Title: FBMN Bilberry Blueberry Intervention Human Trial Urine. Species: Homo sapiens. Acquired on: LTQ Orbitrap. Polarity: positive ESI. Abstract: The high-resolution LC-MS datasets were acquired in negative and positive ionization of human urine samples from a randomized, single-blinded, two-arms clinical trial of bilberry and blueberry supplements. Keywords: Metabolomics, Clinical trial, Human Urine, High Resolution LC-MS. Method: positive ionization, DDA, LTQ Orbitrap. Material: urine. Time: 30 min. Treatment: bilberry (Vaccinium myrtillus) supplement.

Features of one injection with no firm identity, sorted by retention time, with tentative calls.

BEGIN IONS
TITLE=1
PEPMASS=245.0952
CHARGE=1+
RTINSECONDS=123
181.0965 100 C9H13N2O2+
143.0436 12
191.7812 11
129.0427 9
227.0829 8
192.7680 8
128.9825 7
192.8490 7
129.0028 6
192.9095 6
129.0266 6
192.9280 6
129.1307 5
128.9711 5
94.9699 5
129.0871 5
129.0973 5
192.8056 5
129.8555 4
129.0640 4
193.0644 4 C6H13N2O3S+
END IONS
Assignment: Likely formula C10H16N2O3S ([M+H]+, ion C10H17N2O3S+). Likely class: Carboxylic acids and derivatives. (p = 0.84).
Ranked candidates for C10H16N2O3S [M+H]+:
- Cyclo(L-Pro-OMet), C[S+]([O-])CCC1NC(=O)C2CCCN2C1=O (0.14)
- none of these (0.86)

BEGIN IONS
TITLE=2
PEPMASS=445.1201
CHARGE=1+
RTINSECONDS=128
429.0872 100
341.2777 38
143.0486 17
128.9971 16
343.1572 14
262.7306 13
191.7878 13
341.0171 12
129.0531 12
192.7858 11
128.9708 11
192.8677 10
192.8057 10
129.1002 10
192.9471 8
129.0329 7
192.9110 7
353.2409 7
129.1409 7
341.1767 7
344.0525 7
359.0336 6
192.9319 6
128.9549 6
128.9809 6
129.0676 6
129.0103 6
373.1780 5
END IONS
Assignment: Reads as siloxane background ion. This scan alone may not settle the call. (p = 0.93)

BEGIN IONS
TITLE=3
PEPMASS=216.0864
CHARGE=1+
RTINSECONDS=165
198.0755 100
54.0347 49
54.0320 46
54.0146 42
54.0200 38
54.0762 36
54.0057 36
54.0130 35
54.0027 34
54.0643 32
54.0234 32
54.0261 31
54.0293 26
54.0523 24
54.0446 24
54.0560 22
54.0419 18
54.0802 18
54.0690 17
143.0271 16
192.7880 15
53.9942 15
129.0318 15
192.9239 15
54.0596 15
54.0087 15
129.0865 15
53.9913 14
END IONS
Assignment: Tentative composition C9H14NO5+. Much of the strong signal is not assigned to this ion.

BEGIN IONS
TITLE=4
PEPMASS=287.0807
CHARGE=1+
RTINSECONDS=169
177.0670 100 C7H14O3P+
262.7300 13
143.0398 10
129.0863 10
129.0429 10
192.8618 9
192.8414 8
191.7762 8
192.9393 8
192.9197 8
129.0078 7
129.1544 7
70.9211 6
192.8162 6
128.9955 6
192.8866 6
129.0289 6
129.0726 6
192.9619 6
129.1324 5
192.7885 5
193.0165 5 C6H11O3P2+
192.7992 5
192.7702 5
168.1488 4
230.8998 4
156.9881 4
188.0281 4
END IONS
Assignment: Tentative composition C9H21O6P2+. (p = 0.58).
Ranked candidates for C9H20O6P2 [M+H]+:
- CCC1(COP(C)(=O)OC)COP(C)(=O)OC1 (0.38)
- none of these (0.62)

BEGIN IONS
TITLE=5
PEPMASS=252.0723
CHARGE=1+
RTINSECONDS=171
234.0614 100 C9H8N5O3+
206.0667 48 C8H8N5O2+
162.0770 35 C7H8N5+
136.0612 29 C5H6N5+
192.0510 14 C7H6N5O2+
143.0272 12
173.0627 12
188.0571 11 C8H6N5O+
192.7903 11
129.0036 10
192.9317 10
192.8495 9
129.0905 9
192.8811 9
129.0515 8
129.0395 8
129.0264 8
129.0594 8
128.9933 8 C3HN2O4+
76.9171 7
168.1475 7
129.1516 7
129.0713 6
192.8980 6
192.9586 5
204.9254 5
128.9428 5
193.0142 5
END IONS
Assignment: Likely formula C9H9N5O4 ([M+H]+, ion C9H10N5O4+). (p = 0.84).
Ranked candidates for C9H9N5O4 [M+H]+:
- 2-(9H-purin-6-ylamino)butanedioic acid, O=C(O)CC(Nc1ncnc2[nH]cnc12)C(=O)O (0.20)
- none of these (0.80)

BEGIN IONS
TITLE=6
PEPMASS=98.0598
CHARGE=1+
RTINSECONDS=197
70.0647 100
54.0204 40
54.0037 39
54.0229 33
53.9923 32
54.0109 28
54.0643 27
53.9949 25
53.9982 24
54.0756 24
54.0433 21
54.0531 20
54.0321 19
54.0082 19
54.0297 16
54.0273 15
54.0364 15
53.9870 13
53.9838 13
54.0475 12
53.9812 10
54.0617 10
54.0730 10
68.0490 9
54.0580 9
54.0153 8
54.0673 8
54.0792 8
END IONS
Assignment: The ion is C5H8NO+. This scan alone may not settle the call. Much of the strong signal is not assigned to this ion.

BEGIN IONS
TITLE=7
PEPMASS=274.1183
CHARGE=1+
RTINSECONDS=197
228.1126 100 C13H14N3O+
256.1071 69 C14H14N3O2+
110.0707 38 C5H8N3+
156.0762 34 C6H10N3O2+
143.0286 15
129.0474 15
70.9215 13
128.9667 11
262.7312 11
192.8017 10
192.8784 10
192.7798 10
192.9583 9
129.1152 8
192.8407 8
192.9425 8
129.0036 8
129.0928 8
128.9548 7
129.1340 7
129.0369 7
128.9951 6
192.8260 6
128.9765 6
129.0152 6
94.9596 6
242.1820 6
128.9462 5
END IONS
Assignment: Likely formula C14H15N3O3 ([M+H]+, ion C14H16N3O3+). (p = 0.86)

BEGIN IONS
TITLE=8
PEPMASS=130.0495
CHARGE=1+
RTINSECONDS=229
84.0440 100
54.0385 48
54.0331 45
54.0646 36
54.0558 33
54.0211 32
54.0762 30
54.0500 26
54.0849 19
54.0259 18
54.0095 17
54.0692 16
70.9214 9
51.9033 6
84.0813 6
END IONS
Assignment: The ion is C5H8NO3+. This scan alone may not settle the call.

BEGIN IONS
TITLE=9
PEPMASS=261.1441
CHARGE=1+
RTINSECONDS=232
132.1013 100 C6H14NO2+
86.0960 40 C5H12N+
244.1167 23 C11H18NO5+
192.9713 10
191.7750 10
192.7907 9
192.8199 8
143.0393 8
192.8870 7
129.1025 7 C6H13N2O+
198.1112 7 C10H16NO3+
70.9212 7
129.0552 6
129.1651 6
129.0064 6
129.0787 6
192.8574 5
129.1413 5
129.1206 5
129.0210 5
193.0488 5
192.8374 4
129.0921 4
192.9559 4
193.0331 4
END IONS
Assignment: [M+H]+ of C11H20N2O5; a weak lead is gamma-Glutamylleucine, CC(C)CC(NC(=O)CCC(N)C(=O)O)C(=O)O or something close to it. Likely class: Carboxylic acids and derivatives. (p = 0.58).
Ranked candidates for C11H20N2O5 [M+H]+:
- gamma-Glutamylleucine, CC(C)CC(NC(=O)CCC(N)C(=O)O)C(=O)O (0.43)
- gamma-Glu-Ile, CCC(C)C(NC(=O)CCC(N)C(=O)O)C(=O)O (0.18)
- Glu-Leu, CC(C)CC(NC(=O)C(N)CCC(=O)O)C(=O)O (0.03)
- none of these (0.36)

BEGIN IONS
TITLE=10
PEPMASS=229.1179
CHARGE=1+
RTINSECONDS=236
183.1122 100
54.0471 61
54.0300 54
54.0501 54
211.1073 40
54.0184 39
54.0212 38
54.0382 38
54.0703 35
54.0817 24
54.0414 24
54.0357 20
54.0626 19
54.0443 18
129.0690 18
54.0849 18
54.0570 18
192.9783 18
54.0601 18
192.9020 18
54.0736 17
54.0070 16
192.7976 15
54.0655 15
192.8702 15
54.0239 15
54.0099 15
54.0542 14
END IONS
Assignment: Tentative composition C10H17N2O4+. Much of the strong signal is not assigned to this ion.

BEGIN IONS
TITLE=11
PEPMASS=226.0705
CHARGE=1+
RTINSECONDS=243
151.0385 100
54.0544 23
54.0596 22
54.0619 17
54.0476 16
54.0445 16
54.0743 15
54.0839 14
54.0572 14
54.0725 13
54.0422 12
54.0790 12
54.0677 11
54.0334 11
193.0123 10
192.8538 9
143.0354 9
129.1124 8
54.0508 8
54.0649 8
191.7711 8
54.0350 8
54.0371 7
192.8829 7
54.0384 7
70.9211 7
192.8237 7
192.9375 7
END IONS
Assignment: Tentative composition C10H12NO5+. Much of the strong signal is not assigned to this ion.

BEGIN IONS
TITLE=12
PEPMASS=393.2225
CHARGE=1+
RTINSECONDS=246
309.1803 100 C16H25N2O4+
375.2122 97 C17H31N2O7+
357.2010 63 C17H29N2O6+
341.3404 41
262.7155 14
143.0318 13
343.1402 13
192.8015 12
129.0730 12
192.9173 11
192.8595 10
192.8280 10
129.1066 10
192.9080 9
318.7359 9
129.0495 9
129.0319 9
193.0446 8 C5H9N2O6+
129.0863 8
129.1377 8 C7H17N2+
348.9273 8
192.9678 7
307.6761 7
192.7786 7
129.1275 7 C8H17O+
168.1409 7
192.8762 7
318.8022 7
END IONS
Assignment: Tentative composition C17H33N2O8+. (p = 0.66)

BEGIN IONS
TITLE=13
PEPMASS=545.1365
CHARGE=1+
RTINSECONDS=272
470.1038 100 C19H24N3O7S2+
317.1126 31
452.0932 31 C19H22N3O6S2+
341.3705 19
223.0197 15
467.0650 12
298.0519 10
143.0305 8
527.1265 8 C21H27N4O8S2+
289.0294 7
192.8846 7
475.0098 6
192.7982 5
352.0619 5
192.8426 5
343.1522 5
192.9930 5
192.8274 5
192.9662 5
262.7248 5
192.9169 5
374.1344 5
192.7824 4
307.6763 4
318.8802 4
END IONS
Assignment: Likely formula C21H28N4O9S2 ([M+H]+, ion C21H29N4O9S2+). Likely class: Carboxylic acids and derivatives. (p = 0.83).
Ranked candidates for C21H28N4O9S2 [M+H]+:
- NC(CSSCC(NC(=O)CCC(NC(=O)Cc1ccccc1)C(=O)O)C(=O)NCC(=O)O)C(=O)O (in silico) (0.17)
- none of these (0.83)

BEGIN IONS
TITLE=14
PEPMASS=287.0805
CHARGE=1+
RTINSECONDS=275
177.0670 100 C7H14O3P+
191.7675 8
143.0344 8
192.8243 8
192.9195 7
192.7833 7
192.9353 6
193.0136 6
129.1007 6
129.1458 5
129.0430 5
262.7223 5
129.0865 5
192.8863 5
191.1032 5
70.9210 4
END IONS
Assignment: Tentative composition C9H21O6P2+. This scan alone may not settle the call. (p = 0.69).
Ranked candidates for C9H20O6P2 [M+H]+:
- CCC1(COP(C)(=O)OC)COP(C)(=O)OC1 (0.24)
- none of these (0.76)

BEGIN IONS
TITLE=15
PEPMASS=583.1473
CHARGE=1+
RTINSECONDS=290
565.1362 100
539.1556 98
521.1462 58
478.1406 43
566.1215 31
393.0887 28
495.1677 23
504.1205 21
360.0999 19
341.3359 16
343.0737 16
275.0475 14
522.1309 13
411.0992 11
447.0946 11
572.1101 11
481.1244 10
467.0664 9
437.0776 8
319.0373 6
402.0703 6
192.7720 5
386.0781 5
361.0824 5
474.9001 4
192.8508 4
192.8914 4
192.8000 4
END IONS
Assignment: Candidate ion formulas, none certain: C30H28KN2O8+ (score 0.41, explains 92%); C29H28ClN2O9+ (score 0.09, explains 88%). Mass differences fit NH3 to 566.1215, H2O to 565.1362, CO2 to 539.1556.

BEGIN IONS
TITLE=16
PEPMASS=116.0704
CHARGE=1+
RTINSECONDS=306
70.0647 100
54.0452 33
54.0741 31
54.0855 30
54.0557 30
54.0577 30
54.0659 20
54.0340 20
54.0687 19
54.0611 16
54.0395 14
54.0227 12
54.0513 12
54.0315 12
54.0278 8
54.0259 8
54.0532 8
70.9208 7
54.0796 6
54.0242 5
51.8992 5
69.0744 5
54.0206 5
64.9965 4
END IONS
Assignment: The ion is C5H10NO2+. This scan alone may not settle the call. Much of the strong signal is not assigned to this ion.

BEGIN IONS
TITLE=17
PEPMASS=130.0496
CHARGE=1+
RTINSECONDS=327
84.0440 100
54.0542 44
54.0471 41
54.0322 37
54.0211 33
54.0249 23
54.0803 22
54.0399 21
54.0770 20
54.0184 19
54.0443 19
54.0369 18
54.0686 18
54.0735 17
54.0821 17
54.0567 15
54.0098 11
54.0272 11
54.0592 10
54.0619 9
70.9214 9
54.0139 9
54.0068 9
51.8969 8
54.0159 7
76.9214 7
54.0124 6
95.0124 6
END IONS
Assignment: The ion is C5H8NO3+. Possibly formed in the source.

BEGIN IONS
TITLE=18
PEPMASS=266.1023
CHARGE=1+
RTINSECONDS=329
130.0493 100 C5H8NO3+
248.0910 36 C13H14NO4+
148.0600 11 C5H10NO4+
220.0966 5 C12H14NO3+
192.8474 5
192.8126 4
END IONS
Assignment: [M+H]+ of C13H15NO5; a weak lead is N-Phenylacetylglutamic acid, O=C(O)CCC(NC(=O)Cc1ccccc1)C(=O)O or something close to it. Likely class: Carboxylic acids and derivatives. (p = 0.68).
Ranked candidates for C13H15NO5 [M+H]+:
- N-Phenylacetylglutamic acid, O=C(O)CCC(NC(=O)Cc1ccccc1)C(=O)O (0.50)
- none of these (0.50)

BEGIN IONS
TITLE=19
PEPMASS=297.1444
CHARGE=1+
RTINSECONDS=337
279.1336 100 C14H19N2O4+
239.1388 48 C12H19N2O3+
192.1016 39 C11H14NO2+
251.1383 23 C13H19N2O3+
255.1348 13
209.1262 13
262.7332 12
143.0358 12
192.8743 12
192.7952 12
191.7711 12
129.0742 11
192.9704 10
192.9886 10
192.8165 9
129.0652 8
129.1196 7
193.0482 7 C10H9O4+
192.9444 7
129.0955 7
193.0663 7
134.0971 7 C9H12N+
94.9654 6
129.1360 6
168.1463 6
129.0302 5
193.1263 5
173.8810 5
END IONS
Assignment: Likely formula C14H20N2O5 ([M+H]+, ion C14H21N2O5+). (p = 0.77)
